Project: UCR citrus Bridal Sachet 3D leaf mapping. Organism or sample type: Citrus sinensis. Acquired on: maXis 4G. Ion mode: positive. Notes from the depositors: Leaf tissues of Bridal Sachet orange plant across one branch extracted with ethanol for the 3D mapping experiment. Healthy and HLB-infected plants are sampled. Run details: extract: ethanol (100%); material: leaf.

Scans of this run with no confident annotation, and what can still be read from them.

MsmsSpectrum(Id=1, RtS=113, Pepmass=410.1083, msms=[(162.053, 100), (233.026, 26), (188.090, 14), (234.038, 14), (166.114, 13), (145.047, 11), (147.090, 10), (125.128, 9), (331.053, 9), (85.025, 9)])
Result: Ion C18H20NO10+, likely [M+H]+ of C18H19NO10; structure open. A better scan would help confirm this. (p = 0.85).
Assigned peaks: m/z 188.090 C8H14NO4+; m/z 233.026 C8H9O8+ (loss of C10H11NO2); m/z 234.038 C11H8NO5+ (loss of C7H12O5)

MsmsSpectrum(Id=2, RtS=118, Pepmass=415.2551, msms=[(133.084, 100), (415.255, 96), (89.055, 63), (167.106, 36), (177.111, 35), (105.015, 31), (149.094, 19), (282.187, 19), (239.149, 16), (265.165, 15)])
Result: Best ion formula, uncertain: C18H39O10+. Much of the strong signal is not assigned to this ion.

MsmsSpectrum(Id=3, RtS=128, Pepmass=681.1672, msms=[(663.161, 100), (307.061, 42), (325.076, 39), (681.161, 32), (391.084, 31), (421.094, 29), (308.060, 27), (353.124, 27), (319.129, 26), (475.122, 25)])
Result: Best ion formula, uncertain: C30H33O18+. A better scan would help confirm this. (p = 0.81).
Assigned peaks: m/z 307.061 C18H11O5+; m/z 319.129 C21H19O3+; m/z 325.076 C11H17O11+; m/z 353.124 C17H21O8+; m/z 391.084 C15H19O12+; m/z 421.094 C16H21O13+; m/z 475.122 C23H23O11+; m/z 681.161 precursor
Ranked candidates for C30H32O18 [M+H]+: O=C(O)CC(=O)OC1C(CO)OC(c2c(O)c(C3OC(CO)C(O)C(O)C3O)c3oc(-c4ccc(O)cc4)cc(=O)c3c2O)C(O)C1O: 0.10; none of these: 0.90

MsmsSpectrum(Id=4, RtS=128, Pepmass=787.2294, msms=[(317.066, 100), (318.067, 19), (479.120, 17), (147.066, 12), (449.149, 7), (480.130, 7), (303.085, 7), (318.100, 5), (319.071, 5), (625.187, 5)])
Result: [M+H]+ of C34H42O21; a weak lead is COc1cc(-c2oc3cc(O)cc(O)c3c(=O)c2OC2OC(COC3OC(C)C(O)C(O)C3O)C(O)C(O)C2OC2OC(CO)C(O)C(O)C2O)ccc1O or something close to it. Likely class: Flavonoids. (p = 0.51).
Assigned peaks: m/z 147.066 C6H11O4+; m/z 303.085 C16H15O6+; m/z 317.066 C16H13O7+; m/z 449.149 C15H29O15+; m/z 625.187 C32H33O13+ (loss of C2H10O8)

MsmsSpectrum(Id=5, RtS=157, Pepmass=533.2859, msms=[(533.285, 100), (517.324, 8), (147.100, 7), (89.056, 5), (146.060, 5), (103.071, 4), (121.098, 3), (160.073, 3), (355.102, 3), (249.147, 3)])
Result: No annotation.

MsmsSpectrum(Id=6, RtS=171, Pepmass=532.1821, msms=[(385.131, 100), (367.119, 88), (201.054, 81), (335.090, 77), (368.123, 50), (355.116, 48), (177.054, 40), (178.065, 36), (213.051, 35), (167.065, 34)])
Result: Best ion formula, uncertain: C26H30NO11+. A better scan would help confirm this. (p = 0.83).
Assigned peaks: m/z 177.054 C10H9O3+; m/z 178.065 C13H8N+; m/z 201.054 C12H9O3+; m/z 335.090 C20H15O5+ (loss of C6H15NO6); m/z 355.116 C20H19O6+ (loss of C6H11NO5)

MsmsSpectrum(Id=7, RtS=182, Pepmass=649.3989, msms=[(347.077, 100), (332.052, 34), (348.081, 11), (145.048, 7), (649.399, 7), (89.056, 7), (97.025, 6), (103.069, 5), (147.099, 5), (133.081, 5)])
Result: Best ion formula, uncertain: C29H61O15+.

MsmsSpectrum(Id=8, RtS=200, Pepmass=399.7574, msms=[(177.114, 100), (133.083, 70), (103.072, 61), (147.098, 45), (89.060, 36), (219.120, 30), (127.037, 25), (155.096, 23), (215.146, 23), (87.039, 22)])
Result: Fragments with one fitting formula: 89.060 C4H9O2+. Often a marker: 89.060 (polyethylene glycol unit); isomers are possible.

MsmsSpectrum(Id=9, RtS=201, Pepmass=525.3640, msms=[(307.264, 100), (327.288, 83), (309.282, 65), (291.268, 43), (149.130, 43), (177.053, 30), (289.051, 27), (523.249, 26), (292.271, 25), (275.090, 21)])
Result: Best ion formula, uncertain: C26H53O10+. A better scan would help confirm this. Much of the strong signal is not assigned to this ion.

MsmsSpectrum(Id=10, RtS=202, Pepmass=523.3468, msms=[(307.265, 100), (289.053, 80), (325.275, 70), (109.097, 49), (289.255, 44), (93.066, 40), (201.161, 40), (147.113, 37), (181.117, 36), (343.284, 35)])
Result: Mass differences fit C6H12O6 to 343.284.

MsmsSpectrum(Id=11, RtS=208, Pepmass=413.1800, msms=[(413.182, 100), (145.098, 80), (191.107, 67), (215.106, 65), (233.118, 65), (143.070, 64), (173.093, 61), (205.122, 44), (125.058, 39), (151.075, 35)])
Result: The ion is C20H29O9+. A better scan would help confirm this.

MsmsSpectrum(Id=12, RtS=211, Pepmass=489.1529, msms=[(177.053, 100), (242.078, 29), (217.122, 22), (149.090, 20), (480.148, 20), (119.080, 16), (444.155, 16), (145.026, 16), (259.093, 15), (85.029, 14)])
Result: Fragments with one fitting formula: 149.090 C5H13N2O3+, 119.080 C4H11N2O2+, 85.029 C4H5O2+.

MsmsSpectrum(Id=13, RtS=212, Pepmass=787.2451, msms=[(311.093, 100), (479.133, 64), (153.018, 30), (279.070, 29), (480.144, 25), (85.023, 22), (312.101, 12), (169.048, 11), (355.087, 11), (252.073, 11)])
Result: Best ion formula, uncertain: C38H43O18+. (p = 0.53).
Assigned peaks: m/z 153.018 C7H5O4+; m/z 169.048 C8H9O4+; m/z 279.070 C10H15O9+; m/z 311.093 C18H15O5+; m/z 355.087 C12H19O12+; m/z 479.133 C26H23O9+

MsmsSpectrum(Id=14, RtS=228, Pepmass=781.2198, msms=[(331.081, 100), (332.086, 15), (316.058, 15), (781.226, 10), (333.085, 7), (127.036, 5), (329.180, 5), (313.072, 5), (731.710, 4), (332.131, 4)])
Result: Best ion formula, uncertain: C35H41O20+. A better scan would help confirm this. (p = 0.80).
Assigned peaks: m/z 313.072 C17H13O6+; m/z 329.180 C13H29O9+; m/z 331.081 C17H15O7+

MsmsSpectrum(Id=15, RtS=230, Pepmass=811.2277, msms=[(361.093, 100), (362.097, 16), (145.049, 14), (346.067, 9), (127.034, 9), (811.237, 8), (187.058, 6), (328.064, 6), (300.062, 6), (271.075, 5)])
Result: Best ion formula, uncertain: C36H43O21+. (p = 0.80).
Assigned peaks: m/z 145.049 C6H9O4+; m/z 187.058 C8H11O5+; m/z 271.075 C19H11O2+

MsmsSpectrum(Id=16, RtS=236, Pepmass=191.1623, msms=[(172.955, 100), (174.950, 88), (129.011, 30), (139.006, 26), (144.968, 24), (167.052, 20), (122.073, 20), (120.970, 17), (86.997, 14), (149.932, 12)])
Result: Best ion formula, uncertain: C10H23O3+. A better scan would help confirm this. Much of the strong signal is not assigned to this ion.

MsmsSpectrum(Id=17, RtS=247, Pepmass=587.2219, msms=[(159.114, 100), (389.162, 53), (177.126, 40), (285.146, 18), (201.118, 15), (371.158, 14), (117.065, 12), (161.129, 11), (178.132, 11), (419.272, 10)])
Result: Unknown.

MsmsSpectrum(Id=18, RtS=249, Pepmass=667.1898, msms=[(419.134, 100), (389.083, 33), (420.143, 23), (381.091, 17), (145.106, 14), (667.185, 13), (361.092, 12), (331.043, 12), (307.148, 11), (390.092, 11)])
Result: Best ion formula, uncertain: C30H35O17+. A better scan would help confirm this. (p = 0.79).
Assigned peaks: m/z 307.148 C24H19+; m/z 331.043 C16H11O8+; m/z 361.092 C18H17O8+; m/z 389.083 C19H17O9+; m/z 667.185 precursor

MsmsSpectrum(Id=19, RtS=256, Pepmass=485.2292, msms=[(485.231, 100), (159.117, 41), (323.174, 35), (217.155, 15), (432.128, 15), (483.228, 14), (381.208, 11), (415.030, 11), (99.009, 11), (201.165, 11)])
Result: Mass differences fit C6H10O5 to 323.174. Fragments with one fitting formula: 159.117 C12H15+.

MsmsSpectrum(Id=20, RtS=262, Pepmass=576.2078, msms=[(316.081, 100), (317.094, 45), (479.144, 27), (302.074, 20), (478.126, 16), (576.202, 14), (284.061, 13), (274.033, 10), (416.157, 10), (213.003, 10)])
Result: Formula candidates: C28H34NO12+ 0.38.

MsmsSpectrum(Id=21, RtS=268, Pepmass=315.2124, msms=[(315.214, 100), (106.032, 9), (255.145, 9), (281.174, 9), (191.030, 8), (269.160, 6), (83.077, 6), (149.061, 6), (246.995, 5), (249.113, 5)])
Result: Best ion formula, uncertain: C15H32NaO5+. This ion alone may not settle the call.

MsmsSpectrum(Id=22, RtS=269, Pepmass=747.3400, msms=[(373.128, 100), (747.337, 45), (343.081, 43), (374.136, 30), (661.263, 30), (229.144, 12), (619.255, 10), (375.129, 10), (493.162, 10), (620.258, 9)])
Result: Formula candidates: C42H51O12+ 0.49; C43H47N4O8+ 0.09.

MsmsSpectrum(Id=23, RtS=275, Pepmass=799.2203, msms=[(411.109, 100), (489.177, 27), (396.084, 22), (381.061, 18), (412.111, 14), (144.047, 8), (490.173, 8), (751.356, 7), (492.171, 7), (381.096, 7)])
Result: The ion is C40H40NaO16+. A better scan would help confirm this. (p = 0.96)

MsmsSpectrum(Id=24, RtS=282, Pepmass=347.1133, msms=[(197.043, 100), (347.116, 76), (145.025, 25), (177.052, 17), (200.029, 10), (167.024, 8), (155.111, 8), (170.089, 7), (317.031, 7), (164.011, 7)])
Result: No confident match or formula.

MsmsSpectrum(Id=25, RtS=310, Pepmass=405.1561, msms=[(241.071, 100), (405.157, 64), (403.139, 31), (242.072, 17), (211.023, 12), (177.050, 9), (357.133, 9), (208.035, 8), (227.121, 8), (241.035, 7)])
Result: Ion C21H25O8+, likely [M+H]+ of C21H24O8; structure open. A better scan would help confirm this. (p = 0.92).
Assigned peaks: m/z 211.023 C9H7O6+ (loss of C12H18O2); m/z 241.035 C10H9O7+ (loss of C11H16O); m/z 241.071 C11H13O6+ (loss of C10H12O2); m/z 357.133 C20H21O6+ (loss of CH4O2); m/z 405.157 precursor
Ranked candidates for C21H24O8 [M+H]+: Citromitin, COc1ccc(C2CC(=O)c3c(OC)c(OC)c(OC)c(OC)c3O2)cc1OC: 0.37; COc1c(C)cc(C2CC(=O)c3c(OC)c(OC)c(OC)c(OC)c3O2)cc1O: 0.05; COc1ccc(C=CC(=O)c2c(O)c(OC)c(OC)c(OC)c2OC)cc1OC: 0.05; none of these: 0.53

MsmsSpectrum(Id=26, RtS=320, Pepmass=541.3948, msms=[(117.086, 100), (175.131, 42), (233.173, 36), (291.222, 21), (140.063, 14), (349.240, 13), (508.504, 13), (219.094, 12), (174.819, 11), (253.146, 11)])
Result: The ion is C27H57O10+. A better scan would help confirm this. Much of the strong signal is not assigned to this ion.

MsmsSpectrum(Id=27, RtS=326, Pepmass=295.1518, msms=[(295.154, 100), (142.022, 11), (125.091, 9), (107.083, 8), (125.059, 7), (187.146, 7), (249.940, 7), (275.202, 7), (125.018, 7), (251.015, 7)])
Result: Unassigned.

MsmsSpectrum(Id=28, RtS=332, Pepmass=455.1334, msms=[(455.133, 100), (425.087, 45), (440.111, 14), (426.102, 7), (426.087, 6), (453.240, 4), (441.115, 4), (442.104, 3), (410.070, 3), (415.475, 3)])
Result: Ion C22H24NaO9+, likely [M+Na]+ of C22H24O9; structure open. A better scan would help confirm this. (p = 0.71).
Assigned peaks: m/z 425.087 C20H18NaO9+ (loss of C2H6); m/z 455.133 precursor

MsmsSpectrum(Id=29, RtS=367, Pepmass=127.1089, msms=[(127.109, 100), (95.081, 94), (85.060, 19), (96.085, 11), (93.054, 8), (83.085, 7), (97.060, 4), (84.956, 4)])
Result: Fragments with one fitting formula: 83.085 C6H11+.

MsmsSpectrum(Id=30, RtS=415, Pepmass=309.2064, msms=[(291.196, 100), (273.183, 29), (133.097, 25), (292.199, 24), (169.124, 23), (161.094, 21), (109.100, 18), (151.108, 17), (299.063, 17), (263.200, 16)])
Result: Best ion formula, uncertain: C18H29O4+. Much of the strong signal is not assigned to this ion.

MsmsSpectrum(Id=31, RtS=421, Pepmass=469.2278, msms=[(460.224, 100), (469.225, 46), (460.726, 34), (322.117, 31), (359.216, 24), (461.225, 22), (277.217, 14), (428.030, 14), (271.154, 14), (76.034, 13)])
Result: Unassigned.

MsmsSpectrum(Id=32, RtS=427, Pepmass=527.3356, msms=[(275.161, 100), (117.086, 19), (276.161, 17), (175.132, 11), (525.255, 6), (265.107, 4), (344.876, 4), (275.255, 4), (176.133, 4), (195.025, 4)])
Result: The ion is C30H48NaO6+. A better scan would help confirm this. (p = 0.93).
Assigned peaks: m/z 175.132 C9H19O3+; m/z 265.107 C14H17O5+; m/z 275.255 C16H35O3+

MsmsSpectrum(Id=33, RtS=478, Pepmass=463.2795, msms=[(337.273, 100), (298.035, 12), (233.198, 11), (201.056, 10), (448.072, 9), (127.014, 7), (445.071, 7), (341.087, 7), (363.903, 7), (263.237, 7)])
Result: [M+H]+ of C23H43O7P; a weak lead is CCCCCC=CCC=CCCCCCCCC(=O)OCC(O)COP(=O)(O)OCC or something close to it. (p = 0.68).
Assigned peaks: m/z 127.014 C2H8O4P+; m/z 263.237 C18H31O+; m/z 337.273 C21H37O3+ (loss of C2H7O4P)
Ranked candidates for C23H43O7P [M+H]+: CCCCCC=CCC=CCCCCCCCC(=O)OCC(O)COP(=O)(O)OCC: 0.68; none of these: 0.32

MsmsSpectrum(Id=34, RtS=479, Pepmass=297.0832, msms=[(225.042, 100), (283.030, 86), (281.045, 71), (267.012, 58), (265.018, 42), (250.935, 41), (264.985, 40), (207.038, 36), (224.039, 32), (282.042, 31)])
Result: No confident match or formula.
